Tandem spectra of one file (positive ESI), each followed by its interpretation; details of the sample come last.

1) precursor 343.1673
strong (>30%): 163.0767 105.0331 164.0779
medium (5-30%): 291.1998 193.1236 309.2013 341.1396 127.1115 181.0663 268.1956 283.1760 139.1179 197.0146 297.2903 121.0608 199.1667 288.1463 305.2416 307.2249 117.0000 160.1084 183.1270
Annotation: Tentative composition C19H23N2O4+. This scan alone may not settle the call. It comes off at 332 s.

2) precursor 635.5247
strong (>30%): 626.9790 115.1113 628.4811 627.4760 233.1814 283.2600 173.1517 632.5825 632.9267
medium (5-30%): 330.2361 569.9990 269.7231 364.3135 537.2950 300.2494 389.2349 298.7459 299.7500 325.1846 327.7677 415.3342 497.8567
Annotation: Tentative composition C39H71O6+. This scan alone may not settle the call. It comes off at 546 s.

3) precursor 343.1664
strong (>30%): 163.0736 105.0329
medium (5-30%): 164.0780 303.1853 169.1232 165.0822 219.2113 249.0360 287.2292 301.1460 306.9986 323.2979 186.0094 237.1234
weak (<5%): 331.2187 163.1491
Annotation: Tentative composition C19H23N2O4+. This scan alone may not settle the call. It comes off at 451 s.
Assigned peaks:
169.1232: C10H17O2+
163.1491: C12H19+
163.0736: C10H11O2+
105.0329: C7H5O+

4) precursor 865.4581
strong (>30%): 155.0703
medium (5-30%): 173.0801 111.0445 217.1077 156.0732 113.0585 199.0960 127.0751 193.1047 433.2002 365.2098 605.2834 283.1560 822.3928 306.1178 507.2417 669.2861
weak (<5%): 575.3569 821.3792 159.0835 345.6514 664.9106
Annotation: Tentative composition C45H69O16+. It comes off at 316 s.
Assigned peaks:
605.2834: C28H45O14+
507.2417: C23H39O12+
365.2098: C24H29O3+
217.1077: C10H17O5+
199.0960: C10H15O4+
193.1047: C8H17O5+
173.0801: C8H13O4+
155.0703: C8H11O3+
127.0751: C7H11O2+
113.0585: C6H9O2+
111.0445: C6H7O2+
Possible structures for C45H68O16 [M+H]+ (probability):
CC(=O)OC1CC2(O)C3CCC4CC(OC5CC(OC6CC(O)C(O)C(C)O6)C(OC6CC(O)C(OC(C)=O)C(C)O6)C(C)O5)CCC4(C)C3CCC2(C)C1C1=CC(=O)OC1 (14%)
none of these (86%)

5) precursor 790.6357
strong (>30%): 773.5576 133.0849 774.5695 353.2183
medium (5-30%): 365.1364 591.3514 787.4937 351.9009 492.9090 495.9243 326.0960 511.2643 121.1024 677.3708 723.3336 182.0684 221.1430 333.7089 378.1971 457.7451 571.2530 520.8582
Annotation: Tentative composition C44H89NO8P+. This scan alone may not settle the call. It comes off at 396 s.

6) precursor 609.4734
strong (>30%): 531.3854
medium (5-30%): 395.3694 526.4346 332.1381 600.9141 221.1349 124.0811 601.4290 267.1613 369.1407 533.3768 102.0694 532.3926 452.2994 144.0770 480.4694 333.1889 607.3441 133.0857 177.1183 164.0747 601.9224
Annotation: Tentative composition C34H66NaO7+. This ion alone may not settle the call. It comes off at 422 s.

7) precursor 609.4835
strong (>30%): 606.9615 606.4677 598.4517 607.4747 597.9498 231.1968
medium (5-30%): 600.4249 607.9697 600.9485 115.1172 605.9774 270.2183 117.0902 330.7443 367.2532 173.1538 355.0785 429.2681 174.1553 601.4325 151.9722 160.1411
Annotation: Tentative composition C35H65N2O6+. This ion alone may not settle the call. Some main peaks are unassigned, so the spectrum may be mixed. It comes off at 535 s.

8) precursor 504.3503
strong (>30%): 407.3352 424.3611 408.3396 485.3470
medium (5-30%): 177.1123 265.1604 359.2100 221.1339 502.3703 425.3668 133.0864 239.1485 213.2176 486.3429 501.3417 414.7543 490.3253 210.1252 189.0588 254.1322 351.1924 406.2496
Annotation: Tentative composition C24H51NNaO8+. This ion alone may not settle the call. It comes off at 389 s.
Assigned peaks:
486.3429: C24H49NNaO7+
407.3352: C22H47O6+
239.1485: C10H23O6+
213.2176: C14H29O+
177.1123: C8H17O4+
133.0864: C6H13O3+

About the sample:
Organism or sample type: Homo sapiens
Instrument: maXis
Study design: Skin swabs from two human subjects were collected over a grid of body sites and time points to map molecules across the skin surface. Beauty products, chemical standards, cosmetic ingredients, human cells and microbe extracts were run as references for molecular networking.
This injection: material: skin swab
Study: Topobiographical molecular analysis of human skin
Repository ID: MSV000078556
